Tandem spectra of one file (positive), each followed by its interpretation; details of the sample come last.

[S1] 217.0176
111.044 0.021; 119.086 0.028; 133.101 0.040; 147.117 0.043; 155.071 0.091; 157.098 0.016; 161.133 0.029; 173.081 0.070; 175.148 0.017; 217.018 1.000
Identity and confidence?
Small ions: 111.044 C6H7O2+. tR 1322 s.

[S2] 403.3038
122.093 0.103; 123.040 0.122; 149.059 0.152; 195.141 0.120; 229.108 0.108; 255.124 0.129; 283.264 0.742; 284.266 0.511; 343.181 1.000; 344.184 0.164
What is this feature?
Best ion formula, uncertain: C22H43O6+. This scan alone may not settle the call. tR 1324 s.

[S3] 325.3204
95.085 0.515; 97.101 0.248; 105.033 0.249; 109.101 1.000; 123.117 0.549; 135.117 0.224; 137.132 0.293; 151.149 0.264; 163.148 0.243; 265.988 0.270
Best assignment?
Best ion formula, uncertain: C20H41N2O+. Confidence 0.66. tR 1325 s.
Peaks:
- m/z 163.148 C12H19+
- m/z 151.149 C11H19+
- m/z 137.132 C10H17+
- m/z 135.117 C10H15+
- m/z 123.117 C9H15+
- m/z 109.101 C8H13+
- m/z 97.101 C7H13+
- m/z 95.085 C7H11+

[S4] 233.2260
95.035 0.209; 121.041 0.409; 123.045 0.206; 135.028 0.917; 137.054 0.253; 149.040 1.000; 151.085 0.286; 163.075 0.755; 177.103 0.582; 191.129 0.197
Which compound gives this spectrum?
The ion is C17H29+. This scan alone may not settle the call. Some main peaks are unassigned, so the spectrum may be mixed. tR 1338 s.

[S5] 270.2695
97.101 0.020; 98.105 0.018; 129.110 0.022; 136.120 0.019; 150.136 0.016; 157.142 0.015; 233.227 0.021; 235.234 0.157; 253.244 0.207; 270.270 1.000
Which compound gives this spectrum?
Precursor loses NH3 to 253.244, H2O + NH3 to 235.234. tR 1343 s.

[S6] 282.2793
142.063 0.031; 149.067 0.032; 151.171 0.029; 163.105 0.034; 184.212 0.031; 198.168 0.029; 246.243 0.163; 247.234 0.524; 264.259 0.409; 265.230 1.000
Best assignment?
The ion is C18H36NO+. This scan alone may not settle the call. Some main peaks are unassigned, so the spectrum may be mixed. tR 1411 s.

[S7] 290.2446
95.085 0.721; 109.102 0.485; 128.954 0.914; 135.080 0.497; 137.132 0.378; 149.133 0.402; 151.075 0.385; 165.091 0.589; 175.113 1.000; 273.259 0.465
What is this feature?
The ion is C17H33NNaO+. Another ion of the same compound would help confirm this. tR 1454 s.

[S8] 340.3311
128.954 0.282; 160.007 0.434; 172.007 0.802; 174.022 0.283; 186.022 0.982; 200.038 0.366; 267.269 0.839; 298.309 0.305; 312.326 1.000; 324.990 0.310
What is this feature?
No annotation. tR 1468 s.

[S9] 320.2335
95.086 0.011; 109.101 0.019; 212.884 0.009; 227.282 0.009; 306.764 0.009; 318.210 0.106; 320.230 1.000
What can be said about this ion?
Small ions: 109.101 C8H13+, 95.086 C7H11+. tR 1489 s.

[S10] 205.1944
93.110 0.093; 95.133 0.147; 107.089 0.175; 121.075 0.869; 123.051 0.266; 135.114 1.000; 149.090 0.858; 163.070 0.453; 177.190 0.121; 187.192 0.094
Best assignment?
Best ion formula, uncertain: C15H25+. Some main peaks are unassigned, so the spectrum may be mixed. tR 1511 s.

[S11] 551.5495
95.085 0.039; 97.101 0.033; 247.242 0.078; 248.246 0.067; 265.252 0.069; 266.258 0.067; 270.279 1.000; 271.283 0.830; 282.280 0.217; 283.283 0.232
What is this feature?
Best ion formula, uncertain: C35H71N2O2+. Confidence 0.54. tR 1513 s.
Peaks:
- m/z 282.280 C18H36NO+
- m/z 270.279 C17H36NO+
- m/z 265.252 C18H33O+
- m/z 247.242 C18H31+
Chance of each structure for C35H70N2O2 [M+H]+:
- N-[(heptadecanoylamino)methyl]heptadecanamide, CCCCCCCCCCCCCCCCC(=O)NCNC(=O)CCCCCCCCCCCCCCCC: 0.50
- not listed: 0.50

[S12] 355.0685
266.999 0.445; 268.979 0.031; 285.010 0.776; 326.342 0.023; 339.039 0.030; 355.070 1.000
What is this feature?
Likely siloxane background ion. Confidence 0.95. tR 1529 s.

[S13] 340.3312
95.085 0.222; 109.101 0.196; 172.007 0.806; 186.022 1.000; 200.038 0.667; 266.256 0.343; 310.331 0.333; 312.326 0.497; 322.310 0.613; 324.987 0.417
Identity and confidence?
Small ions: 109.101 C8H13+, 95.085 C7H11+. tR 1530 s.

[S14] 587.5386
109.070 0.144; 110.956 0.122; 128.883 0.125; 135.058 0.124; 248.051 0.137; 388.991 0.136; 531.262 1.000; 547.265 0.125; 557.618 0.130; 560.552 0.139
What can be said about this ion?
Best ion formula, uncertain: C39H71O3+. Another ion of the same compound would help confirm this. tR 1537 s.

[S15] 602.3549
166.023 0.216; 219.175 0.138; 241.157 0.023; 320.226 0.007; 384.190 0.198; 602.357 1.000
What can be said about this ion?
Likely Cn1c(=O)n(Cc2cc(C(C)(C)C)c(O)c(C(C)(C)C)c2)c(=O)n(Cc2cc(C(C)(C)C)c(O)c(C(C)(C)C)c2)c1=O (C34H49N3O5, [M+Na]+). Class: Benzene and substituted derivatives. Confidence 0.77. tR 1552 s.
Peaks:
- m/z 602.357 C34H49N3NaO5+ precursor
- m/z 384.190 C19H27N3NaO4+
- m/z 241.157 C15H22NaO+
- m/z 219.175 C15H23O+ from *Cc1cc(C(C)(C)C)c(O)c(C(C)(C)C)c1
- m/z 166.023 C4H5N3NaO3+
Chance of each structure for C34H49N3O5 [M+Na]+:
- Cn1c(=O)n(Cc2cc(C(C)(C)C)c(O)c(C(C)(C)C)c2)c(=O)n(Cc2cc(C(C)(C)C)c(O)c(C(C)(C)C)c2)c1=O: 0.77
- not listed: 0.23

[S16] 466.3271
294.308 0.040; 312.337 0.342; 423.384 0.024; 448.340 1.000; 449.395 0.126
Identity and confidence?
The ion is C23H49NO6P+. This scan alone may not settle the call. Some main peaks are unassigned, so the spectrum may be mixed. tR 1572 s.

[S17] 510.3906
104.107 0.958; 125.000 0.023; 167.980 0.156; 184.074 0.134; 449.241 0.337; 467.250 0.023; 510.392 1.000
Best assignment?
Tentatively the lipid LPC O-18:0 (C26H56NO6P, [M+H]+). Confidence 0.68. tR 1586 s.
Peaks:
- m/z 510.392 C26H57NO6P+ precursor
- m/z 184.074 C5H15NO4P+
- m/z 104.107 C5H14NO+

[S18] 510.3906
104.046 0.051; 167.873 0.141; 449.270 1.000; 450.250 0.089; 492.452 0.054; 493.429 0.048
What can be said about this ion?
The ion is C26H57NO6P+. This scan alone may not settle the call. Some main peaks are unassigned, so the spectrum may be mixed. tR 1587 s.

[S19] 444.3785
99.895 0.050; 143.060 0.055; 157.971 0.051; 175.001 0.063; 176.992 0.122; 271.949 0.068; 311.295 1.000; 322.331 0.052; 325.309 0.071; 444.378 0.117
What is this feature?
Formula candidates: C24H50N3O4+ 0.16. tR 1587 s.

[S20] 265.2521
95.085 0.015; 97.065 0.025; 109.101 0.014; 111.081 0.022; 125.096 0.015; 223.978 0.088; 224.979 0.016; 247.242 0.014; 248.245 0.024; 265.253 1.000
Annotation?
The ion is C18H33O+. Confidence 1.00. tR 1588 s.
Peaks:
- m/z 265.253 C18H33O+ precursor
- m/z 247.242 C18H31+ (loss of H2O)
- m/z 125.096 C8H13O+
- m/z 111.081 C7H11O+
- m/z 109.101 C8H13+
- m/z 97.065 C6H9O+
- m/z 95.085 C7H11+

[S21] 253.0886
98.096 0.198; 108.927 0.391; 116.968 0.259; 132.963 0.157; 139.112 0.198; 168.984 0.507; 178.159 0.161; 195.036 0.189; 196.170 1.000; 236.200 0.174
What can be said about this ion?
Small ions: 139.112 C9H15O+. tR 1602 s.

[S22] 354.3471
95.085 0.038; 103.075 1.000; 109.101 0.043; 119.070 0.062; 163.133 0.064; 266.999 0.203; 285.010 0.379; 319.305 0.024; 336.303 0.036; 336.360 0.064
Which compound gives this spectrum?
Small ions: 119.070 C5H11O3+, 103.075 C5H11O2+. tR 1644 s.

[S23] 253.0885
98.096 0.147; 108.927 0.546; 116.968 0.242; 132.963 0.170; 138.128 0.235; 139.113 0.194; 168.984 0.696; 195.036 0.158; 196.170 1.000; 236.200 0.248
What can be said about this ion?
Small ions: 139.113 C9H15O+. tR 1667 s.

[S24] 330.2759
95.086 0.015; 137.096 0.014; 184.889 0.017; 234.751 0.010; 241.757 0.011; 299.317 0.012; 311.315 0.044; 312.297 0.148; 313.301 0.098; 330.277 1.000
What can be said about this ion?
The ion is C20H37NNaO+. Another ion of the same compound would help confirm this. tR 1686 s.

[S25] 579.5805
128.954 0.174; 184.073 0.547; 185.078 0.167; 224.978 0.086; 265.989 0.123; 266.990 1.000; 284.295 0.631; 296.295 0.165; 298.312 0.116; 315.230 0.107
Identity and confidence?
Unassigned. tR 1694 s.

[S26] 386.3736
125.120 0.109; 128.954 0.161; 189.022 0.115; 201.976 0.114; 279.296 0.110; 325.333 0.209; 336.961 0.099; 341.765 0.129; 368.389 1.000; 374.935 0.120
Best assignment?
Best ion formula, uncertain: C22H48N3O2+. This scan alone may not settle the call. tR 1703 s.

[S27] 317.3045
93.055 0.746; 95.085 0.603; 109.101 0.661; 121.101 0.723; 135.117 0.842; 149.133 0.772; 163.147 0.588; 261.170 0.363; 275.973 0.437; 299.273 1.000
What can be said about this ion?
The ion is C19H41O3+. This scan alone may not settle the call. tR 1718 s.

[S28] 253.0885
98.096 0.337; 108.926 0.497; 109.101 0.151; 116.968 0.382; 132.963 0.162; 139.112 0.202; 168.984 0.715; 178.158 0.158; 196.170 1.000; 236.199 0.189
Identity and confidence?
Small ions: 139.112 C9H15O+, 109.101 C8H13+. tR 1734 s.

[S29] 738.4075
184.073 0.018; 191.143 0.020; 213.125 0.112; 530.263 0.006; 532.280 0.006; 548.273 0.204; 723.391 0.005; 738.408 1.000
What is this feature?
Formula candidates: C35H66NO11P2+ 0.10. tR 1741 s.

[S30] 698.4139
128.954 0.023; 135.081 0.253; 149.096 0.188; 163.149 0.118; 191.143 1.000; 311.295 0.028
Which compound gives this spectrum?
Formula candidates: C42H56N3O6+ 0.11. Small ions: 163.149 C12H19+, 149.096 C10H13O+, 135.081 C9H11O+. tR 1752 s.

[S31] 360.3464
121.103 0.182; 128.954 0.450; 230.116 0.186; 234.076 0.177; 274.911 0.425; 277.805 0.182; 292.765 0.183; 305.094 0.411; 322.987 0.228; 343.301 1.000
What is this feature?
Best ion formula, uncertain: C21H46NO3+. This scan alone may not settle the call. tR 1774 s.

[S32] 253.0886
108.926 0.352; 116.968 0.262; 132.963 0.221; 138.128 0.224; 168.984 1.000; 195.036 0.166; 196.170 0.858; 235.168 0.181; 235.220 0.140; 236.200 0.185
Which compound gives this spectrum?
Unassigned. tR 1799 s.

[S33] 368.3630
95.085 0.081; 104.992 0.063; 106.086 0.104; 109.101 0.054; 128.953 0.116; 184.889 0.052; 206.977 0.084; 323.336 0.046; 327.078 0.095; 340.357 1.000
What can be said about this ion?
Formula candidates: C22H46N3O+ 0.08. Small ions: 109.101 C8H13+, 106.086 C4H12NO2+, 95.085 C7H11+. tR 1814 s.

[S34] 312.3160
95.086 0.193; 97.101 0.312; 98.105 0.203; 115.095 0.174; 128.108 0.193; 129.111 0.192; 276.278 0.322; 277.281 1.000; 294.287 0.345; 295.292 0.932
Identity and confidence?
Precursor loses NH3 to 295.292, H2O + NH3 to 277.281. Small ions: 97.101 C7H13+, 95.086 C7H11+. tR 1817 s.

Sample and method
Organism or sample type: Homo sapiens
Mass spectrometer: LTQ Orbitrap Velos
Method: lipidomics, positive mode
Treatment: MERS-CoV expressing RFP infection
Material: Calu-3 2B4 cells
Time: 3 hours
Title: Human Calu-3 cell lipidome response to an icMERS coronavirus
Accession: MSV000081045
